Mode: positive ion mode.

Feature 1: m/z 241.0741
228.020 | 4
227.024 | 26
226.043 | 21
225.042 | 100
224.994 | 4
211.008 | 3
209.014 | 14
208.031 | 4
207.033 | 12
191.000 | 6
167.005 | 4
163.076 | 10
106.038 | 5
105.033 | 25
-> Reads as siloxane background ion. Estimated probability 0.95. Eluted at 5.0 min.

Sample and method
Source: Leptospira
MS platform: maXis
This injection: method: C18 LC-MS/MS positive mode, maXis; medium: minimal medium; strain: Manilae
Study: Leptospira-media-test
